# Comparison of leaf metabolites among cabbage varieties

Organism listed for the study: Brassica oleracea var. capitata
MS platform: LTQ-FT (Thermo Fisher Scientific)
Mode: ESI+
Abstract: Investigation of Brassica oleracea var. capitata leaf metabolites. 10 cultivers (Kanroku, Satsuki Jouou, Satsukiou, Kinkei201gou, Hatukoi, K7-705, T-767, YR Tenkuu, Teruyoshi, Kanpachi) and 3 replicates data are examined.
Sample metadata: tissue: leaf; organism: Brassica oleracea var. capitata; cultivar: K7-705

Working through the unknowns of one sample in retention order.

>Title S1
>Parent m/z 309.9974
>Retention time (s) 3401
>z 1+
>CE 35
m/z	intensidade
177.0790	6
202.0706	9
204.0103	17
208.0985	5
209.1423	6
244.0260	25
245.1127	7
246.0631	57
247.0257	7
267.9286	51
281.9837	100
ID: Reads as inorganic or metal-containing ion. A better scan would help confirm this. Confidence 0.78.

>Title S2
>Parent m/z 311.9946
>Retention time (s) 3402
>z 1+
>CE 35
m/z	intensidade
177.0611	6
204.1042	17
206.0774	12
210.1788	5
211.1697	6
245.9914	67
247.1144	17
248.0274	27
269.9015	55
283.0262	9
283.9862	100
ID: Reads as inorganic or metal-containing ion. A better scan would help confirm this. Confidence 0.78.

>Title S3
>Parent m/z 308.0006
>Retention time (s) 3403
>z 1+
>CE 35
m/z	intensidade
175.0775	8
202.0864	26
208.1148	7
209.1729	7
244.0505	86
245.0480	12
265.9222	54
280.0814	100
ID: Reads as inorganic or metal-containing ion. A better scan would help confirm this. Confidence 0.78.

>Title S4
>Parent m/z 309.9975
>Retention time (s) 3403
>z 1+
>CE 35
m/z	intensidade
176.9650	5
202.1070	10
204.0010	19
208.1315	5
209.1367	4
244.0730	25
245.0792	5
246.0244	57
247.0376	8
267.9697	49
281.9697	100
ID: Reads as inorganic or metal-containing ion. Confidence 0.80.

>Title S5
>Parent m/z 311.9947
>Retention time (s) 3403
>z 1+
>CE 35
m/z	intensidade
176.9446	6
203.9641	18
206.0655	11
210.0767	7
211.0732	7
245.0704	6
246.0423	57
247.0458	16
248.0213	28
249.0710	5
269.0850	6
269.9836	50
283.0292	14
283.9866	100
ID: Reads as inorganic or metal-containing ion. A better scan would help confirm this. Confidence 0.78.

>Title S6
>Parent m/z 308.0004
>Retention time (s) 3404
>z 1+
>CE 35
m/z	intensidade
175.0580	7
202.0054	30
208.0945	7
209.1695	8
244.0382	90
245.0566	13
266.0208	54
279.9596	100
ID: Reads as inorganic or metal-containing ion. A better scan would help confirm this. Confidence 0.78.

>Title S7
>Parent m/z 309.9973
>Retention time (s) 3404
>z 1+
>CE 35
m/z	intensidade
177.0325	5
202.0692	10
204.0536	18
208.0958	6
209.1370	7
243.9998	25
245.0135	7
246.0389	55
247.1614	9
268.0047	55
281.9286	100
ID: Reads as inorganic or metal-containing ion. A better scan would help confirm this. Confidence 0.78.

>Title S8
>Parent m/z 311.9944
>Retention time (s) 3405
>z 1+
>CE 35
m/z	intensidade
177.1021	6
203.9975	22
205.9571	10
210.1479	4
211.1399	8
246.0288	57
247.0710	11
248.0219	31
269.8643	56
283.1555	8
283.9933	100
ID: Reads as metal adduct ion. A better scan would help confirm this. Confidence 0.69.

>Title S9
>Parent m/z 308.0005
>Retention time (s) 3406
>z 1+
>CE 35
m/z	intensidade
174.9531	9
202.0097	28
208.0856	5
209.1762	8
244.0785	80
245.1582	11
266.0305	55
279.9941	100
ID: Reads as inorganic or metal-containing ion. A better scan would help confirm this. Confidence 0.78.

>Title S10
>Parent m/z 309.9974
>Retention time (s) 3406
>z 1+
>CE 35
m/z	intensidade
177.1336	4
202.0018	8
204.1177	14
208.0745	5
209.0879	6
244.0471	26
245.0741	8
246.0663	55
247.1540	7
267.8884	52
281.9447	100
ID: Reads as inorganic or metal-containing ion. A better scan would help confirm this. Confidence 0.78.

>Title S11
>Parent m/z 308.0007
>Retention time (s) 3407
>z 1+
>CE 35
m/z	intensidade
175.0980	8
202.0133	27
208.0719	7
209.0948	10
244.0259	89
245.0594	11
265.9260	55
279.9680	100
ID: Reads as inorganic or metal-containing ion. A better scan would help confirm this. Confidence 0.78.

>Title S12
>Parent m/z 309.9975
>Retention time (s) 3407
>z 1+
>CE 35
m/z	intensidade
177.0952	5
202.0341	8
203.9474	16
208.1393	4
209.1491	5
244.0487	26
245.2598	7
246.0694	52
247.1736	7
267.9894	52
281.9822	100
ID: Reads as inorganic or metal-containing ion. A better scan would help confirm this. Confidence 0.78.

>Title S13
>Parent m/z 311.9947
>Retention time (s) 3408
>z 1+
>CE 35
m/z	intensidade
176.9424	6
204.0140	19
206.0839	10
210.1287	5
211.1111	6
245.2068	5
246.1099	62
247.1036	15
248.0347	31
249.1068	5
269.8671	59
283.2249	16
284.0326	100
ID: Reads as inorganic or metal-containing ion. A better scan would help confirm this. Confidence 0.78.

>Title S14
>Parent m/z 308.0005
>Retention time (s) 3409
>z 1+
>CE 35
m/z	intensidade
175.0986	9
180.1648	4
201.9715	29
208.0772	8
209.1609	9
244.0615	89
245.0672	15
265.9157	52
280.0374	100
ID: Reads as inorganic or metal-containing ion. A better scan would help confirm this. Confidence 0.78.

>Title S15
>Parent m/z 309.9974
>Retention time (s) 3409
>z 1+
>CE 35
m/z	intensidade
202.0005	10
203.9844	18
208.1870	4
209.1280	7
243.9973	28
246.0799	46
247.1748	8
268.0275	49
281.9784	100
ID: Reads as inorganic or metal-containing ion. A better scan would help confirm this. Confidence 0.78.
